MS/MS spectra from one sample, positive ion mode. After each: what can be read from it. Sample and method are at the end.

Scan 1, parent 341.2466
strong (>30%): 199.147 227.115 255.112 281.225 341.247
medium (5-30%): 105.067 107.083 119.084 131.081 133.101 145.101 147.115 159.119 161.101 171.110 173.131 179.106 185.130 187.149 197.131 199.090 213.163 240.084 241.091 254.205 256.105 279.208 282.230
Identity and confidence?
Tentative composition C23H33O2+. RT = 4.3 min

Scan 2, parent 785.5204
strong (>30%): 339.230 [C23H31O2+] 357.241 [C23H33O3+]
medium (5-30%): 187.147 [C14H19+] 321.221 [C23H29O+] 340.233 358.244 375.250 [C23H35O4+] 376.253
weak (<5%): 275.164 341.237 359.249
Best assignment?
Tentative composition C46H73O10+. Class: Steroids and steroid derivatives. (p = 0.88). RT = 4.5 min.
Structure candidates for C23H36O5 [2M+H]+, most likely first: 29% CC(CC(=O)O)C1CCC2C3C(=O)CC4CC(O)CCC4(C)C3CC(O)C12C; 23% 20,22-dihydrodigoxigenin, CC12CCC(O)CC1CCC1C2CC(O)C2(C)C(C3COC(=O)C3)CCC12O; 48% other

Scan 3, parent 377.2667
strong (>30%): 107.085 [C8H11+] 159.116 [C12H15+] 275.163 [C17H23O3+] 281.229 339.231 340.240 341.245 [C23H33O2+ (2 H2O lost)] 357.240
medium (5-30%): 145.102 [C11H13+] 147.116 [C11H15+] 161.130 [C12H17+] 171.115 [C13H15+] 175.145 [C13H19+] 185.130 [C14H17+] 187.147 [C14H19+] 197.132 [C15H17+] 199.148 [C15H19+] 211.145 213.164 [C16H21+] 215.179 [C16H23+] 245.154 [C16H21O2+] 254.199 257.149 279.210 [C21H27+ (C2H10O4 lost)] 285.183 321.220 342.253 358.245
Best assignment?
Ion formula C23H37O4+; adduct and structure open. Class: Steroids and steroid derivatives. (p = 0.97). RT = 4.8 min.
Structure candidates, most likely first: 10% Nor-3k, 7a-COOH, CC(CC(=O)O)C1CCC2C3C(O)CC4CC(=O)CCC4(C)C3CCC12C as [M+H]+; 8% Norcholic acid, CC(CC(=O)O)C1CCC2C3C(O)CC4CC(O)CCC4(C)C3CC(O)C12C as [M+H-H2O]+; 4% CC(CC(=O)O)C1CCC2C3C=CC4CC(O)CCC4(C)C3CC(O)C12C as [M+H]+; 78% other

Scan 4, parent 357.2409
strong (>30%): 105.070 [C8H9+] 133.102 [C10H13+] 145.101 [C11H13+] 147.115 [C11H15+] 159.116 [C12H15+] 185.132 [C14H17+] 187.147 [C14H19+] 199.145 213.162 [C16H21+] 231.137 [C15H19O2+] 254.201 339.227 [C23H31O2+ (H2O lost)] 341.243 357.239 [precursor]
medium (5-30%): 119.080 143.080 175.147 [C13H19+] 195.115 [C15H15+] 197.126 209.133 [C16H17+] 211.145 [C16H19+] 215.144 [C15H19O+] 215.176 [C16H23+] 225.159 275.169 279.213 281.225 [C21H29+ (C2H4O3 lost)] 323.237
What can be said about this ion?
Tentative composition C23H33O3+. Class: Steroids and steroid derivatives. (p = 0.80). RT = 4.8 min

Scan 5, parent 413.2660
strong (>30%): 413.264 [precursor]
medium (5-30%): 107.085 [C8H11+] 119.083 145.101 [C11H13+] 147.103 159.113 161.133 [C12H17+] 175.145 185.129 189.155 191.180 [C14H23+] 255.203 355.263 [C24H35O2+ (H3NaO2 lost)] 395.259
weak (<5%): 105.068 123.117 [C9H15+] 125.097 [C8H13O+] 133.096 149.132 [C11H17+] 160.117 173.126 213.172 215.142 [C15H19O+] 229.194 254.210 287.205 339.268 397.317
What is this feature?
C24H38NaO4+; most likely C24H38O4 as [M+Na]+. No structure assigned. Class: Steroids and steroid derivatives. A better scan would help confirm this. (p = 0.87). RT = 5.1 min.
Structure candidates for C24H38O4 [M+Na]+, most likely first: 22% 3alpha,7beta-Dihydroxy-5beta-chol-22-en-24-oic Acid, CC(C=CC(=O)O)C1CCC2C3C(O)CC4CC(O)CCC4(C)C3CCC12C; 4% Apocholic acid, CC(CCC(=O)O)C1CCC2=C3CCC4CC(O)CCC4(C)C3CC(O)C21C; 4% 3beta,6beta-Dihydroxychol-4-en-24-oic Acid, CC(CCC(=O)O)C1CCC2C3CC(O)C4=CC(O)CCC4(C)C3CCC12C; 70% other

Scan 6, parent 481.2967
strong (>30%): 95.083 107.083 [C8H11+] 119.083 [C9H11+] 121.100 [C9H13+] 131.086 [C10H11+] 133.098 135.115 [C10H15+] 145.099 147.116 [C11H15+] 159.117 [C12H15+] 161.133 [C12H17+] 173.133 175.146 [C13H19+] 187.146 [C14H19+] 189.164 199.147 [C15H19+] 201.164 213.162 [C16H21+] 215.178 [C16H23+] 231.174 [C16H23O+] 241.189 253.197 254.204 255.210 [C19H27+] 256.215 283.236 383.323 463.289 [C27H43O4S+ (H2O lost)]
Annotation?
C27H45O5S+; most likely C27H48O7S as [M+H-2H2O]+. No structure assigned. Class: Steroids and steroid derivatives. A better scan would help confirm this. (p = 0.73). RT = 5.2 min

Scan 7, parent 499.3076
strong (>30%): 145.102 147.117 [C11H15+] 161.134 [C9H21S+] 175.147 [C13H19+] 201.164 [C15H21+] 213.165 365.317 383.331 [C24H47OS+] 463.285 [C27H43O4S+ (2 H2O lost)] 464.283
medium (5-30%): 107.085 [C8H11+] 119.085 [C9H11+] 121.099 [C9H13+] 126.021 133.100 [C10H13+] 159.112 173.130 [C13H17+] 199.150 208.062 215.176 227.176 [C17H23+] 231.175 241.193 [C18H25+] 254.205 255.212 339.259 366.324 384.332
Annotation?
Tentative composition C27H47O6S+. Class: Steroids and steroid derivatives. (p = 0.76). RT = 5.4 min

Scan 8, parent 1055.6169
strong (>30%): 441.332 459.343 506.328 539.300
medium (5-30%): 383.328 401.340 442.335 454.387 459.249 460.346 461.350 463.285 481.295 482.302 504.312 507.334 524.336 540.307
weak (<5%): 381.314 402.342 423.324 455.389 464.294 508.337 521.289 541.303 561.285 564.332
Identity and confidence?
Tentative composition C54H96NaO14S2+. (p = 0.65). RT = 5.4 min

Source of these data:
Source given for the study: animalia
Mass spectrometer: maXis
Preparation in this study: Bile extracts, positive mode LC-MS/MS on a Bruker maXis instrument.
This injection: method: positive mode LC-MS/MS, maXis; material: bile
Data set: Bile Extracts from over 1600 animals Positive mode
Keywords: Bile Acids, Animals, Bile Salts
Repository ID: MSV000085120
